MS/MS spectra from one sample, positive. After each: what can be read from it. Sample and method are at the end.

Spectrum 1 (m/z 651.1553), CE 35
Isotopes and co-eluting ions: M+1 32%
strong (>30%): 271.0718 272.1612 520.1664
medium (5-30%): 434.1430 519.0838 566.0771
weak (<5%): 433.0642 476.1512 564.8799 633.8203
Tentative formulas, best first: C21H37N2O17P2+ (score 0.12, explains 88%). tR 3529 s.

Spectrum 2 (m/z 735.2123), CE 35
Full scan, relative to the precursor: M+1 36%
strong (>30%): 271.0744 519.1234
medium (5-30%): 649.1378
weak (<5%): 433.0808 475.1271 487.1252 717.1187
Tentative formulas, best first: C28H40N4O17P+ (score 0.12, explains 95%). tR 3533 s.

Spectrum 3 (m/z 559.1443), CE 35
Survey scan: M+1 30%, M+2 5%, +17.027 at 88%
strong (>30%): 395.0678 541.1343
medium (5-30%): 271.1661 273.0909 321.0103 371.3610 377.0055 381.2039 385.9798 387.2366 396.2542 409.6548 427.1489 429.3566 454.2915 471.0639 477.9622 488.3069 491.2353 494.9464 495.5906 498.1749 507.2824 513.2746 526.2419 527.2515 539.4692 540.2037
Tentative formulas, best first: C25H29ClN2NaO9+ (score 0.13, explains 45%). Neutral losses: H2O to 541.1343. tR 3542 s.

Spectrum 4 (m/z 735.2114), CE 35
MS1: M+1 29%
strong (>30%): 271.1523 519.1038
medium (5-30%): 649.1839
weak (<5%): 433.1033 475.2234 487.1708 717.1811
Tentative formulas, best first: C45H33F2N2O4S+ (score 0.12, explains 97%). tR 3543 s.

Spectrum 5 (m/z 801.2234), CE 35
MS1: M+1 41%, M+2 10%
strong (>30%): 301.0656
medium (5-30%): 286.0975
Best ion formula, uncertain: C38H41O19+. tR 3547 s.

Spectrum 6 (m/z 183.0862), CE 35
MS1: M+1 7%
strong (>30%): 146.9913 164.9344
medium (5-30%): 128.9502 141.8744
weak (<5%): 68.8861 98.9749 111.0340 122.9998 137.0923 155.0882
Best ion formula, uncertain: C6H15O6+. Some main peaks are unassigned, so the spectrum may be mixed. tR 3561 s.

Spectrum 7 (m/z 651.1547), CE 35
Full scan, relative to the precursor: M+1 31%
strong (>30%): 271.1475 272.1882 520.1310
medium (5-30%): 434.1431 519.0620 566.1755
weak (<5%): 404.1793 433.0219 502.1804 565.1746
Tentative formulas, best first: C37H26F3N2O4S+ (score 0.28, explains 94%); C40H25F2N2O3S+ (score 0.23, explains 94%). tR 3561 s.

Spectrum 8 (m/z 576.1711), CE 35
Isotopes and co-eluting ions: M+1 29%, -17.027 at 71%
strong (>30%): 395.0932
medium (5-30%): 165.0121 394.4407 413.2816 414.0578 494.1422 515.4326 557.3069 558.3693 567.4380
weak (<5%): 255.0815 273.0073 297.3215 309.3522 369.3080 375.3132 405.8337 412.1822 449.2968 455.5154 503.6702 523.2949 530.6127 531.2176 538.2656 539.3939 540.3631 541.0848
Best ion formula, uncertain: C27H30NO13+. tR 3562 s.

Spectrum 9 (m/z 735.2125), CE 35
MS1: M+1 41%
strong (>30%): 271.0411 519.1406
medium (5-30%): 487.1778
Tentative formulas, best first: C28H40N4O17P+ (score 0.09, explains 100%). tR 3571 s.

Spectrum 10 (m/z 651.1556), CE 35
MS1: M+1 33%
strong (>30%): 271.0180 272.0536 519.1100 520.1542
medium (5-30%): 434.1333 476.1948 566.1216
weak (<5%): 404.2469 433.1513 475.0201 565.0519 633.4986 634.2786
Tentative formulas, best first: C37H26F3N2O4S+ (score 0.40, explains 81%). tR 3602 s.

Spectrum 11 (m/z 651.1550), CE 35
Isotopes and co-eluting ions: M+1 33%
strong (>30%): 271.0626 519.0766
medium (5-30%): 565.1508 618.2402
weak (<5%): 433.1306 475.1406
Best ion formula, uncertain: C29H31O17+. tR 3618 s.

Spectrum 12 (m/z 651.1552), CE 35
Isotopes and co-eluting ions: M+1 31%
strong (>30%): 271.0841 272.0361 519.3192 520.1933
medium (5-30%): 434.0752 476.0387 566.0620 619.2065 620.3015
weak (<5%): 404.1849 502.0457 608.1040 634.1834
Tentative formulas, best first: C37H26F3N2O4S+ (score 0.33, explains 63%). tR 3625 s.

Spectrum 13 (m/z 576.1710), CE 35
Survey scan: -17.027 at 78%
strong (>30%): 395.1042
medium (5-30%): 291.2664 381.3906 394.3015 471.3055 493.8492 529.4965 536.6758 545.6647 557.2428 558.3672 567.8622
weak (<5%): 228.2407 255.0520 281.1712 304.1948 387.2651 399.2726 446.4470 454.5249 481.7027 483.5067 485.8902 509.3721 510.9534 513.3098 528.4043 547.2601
Best ion formula, uncertain: C27H30NO13+. tR 3638 s.

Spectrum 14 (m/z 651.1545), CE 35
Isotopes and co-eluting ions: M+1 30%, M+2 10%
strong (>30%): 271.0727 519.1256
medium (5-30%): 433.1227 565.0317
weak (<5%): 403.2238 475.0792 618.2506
Tentative formulas, best first: C23H32N4O16P+ (score 0.13, explains 72%). tR 3647 s.

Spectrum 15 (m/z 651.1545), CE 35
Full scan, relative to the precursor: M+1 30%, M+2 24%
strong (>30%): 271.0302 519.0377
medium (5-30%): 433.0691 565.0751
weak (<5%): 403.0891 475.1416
Tentative formulas, best first: C23H32N4O16P+ (score 0.14, explains 92%). tR 3673 s.

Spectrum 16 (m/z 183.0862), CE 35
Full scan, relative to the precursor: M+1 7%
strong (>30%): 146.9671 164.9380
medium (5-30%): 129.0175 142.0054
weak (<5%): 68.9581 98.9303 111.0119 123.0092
Best ion formula, uncertain: C6H15O6+. Some main peaks are unassigned, so the spectrum may be mixed. tR 3695 s.

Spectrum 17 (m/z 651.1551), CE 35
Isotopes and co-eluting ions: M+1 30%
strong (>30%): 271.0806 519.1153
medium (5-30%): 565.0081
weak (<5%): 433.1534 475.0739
Ion formula C29H31O17+; adduct and structure open. This scan alone may not settle the call. tR 3704 s.

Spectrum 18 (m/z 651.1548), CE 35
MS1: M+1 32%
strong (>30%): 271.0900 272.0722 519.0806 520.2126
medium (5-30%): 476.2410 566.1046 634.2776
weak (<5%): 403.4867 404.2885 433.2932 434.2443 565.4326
Ion formula C29H31O17+; adduct and structure open. This scan alone may not settle the call. Some main peaks are unassigned, so the spectrum may be mixed. tR 3714 s.

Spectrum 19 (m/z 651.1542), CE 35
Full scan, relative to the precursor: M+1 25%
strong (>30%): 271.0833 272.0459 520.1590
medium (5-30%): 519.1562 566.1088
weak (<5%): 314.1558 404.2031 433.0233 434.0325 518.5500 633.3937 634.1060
Ion formula C29H31O17+; adduct and structure open. This scan alone may not settle the call. tR 3719 s.

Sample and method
Listed for the study as a whole: Petroselinum crispum, blank sample
Instrument: LTQ-FT (Thermo Fisher Scientific)
Run details: tissue: shoot; organism: Petroselinum crispum; treatment: greenhouse grown, 15N labeled; cultivar: Paramount
Title: LC-MS analysis of parsley
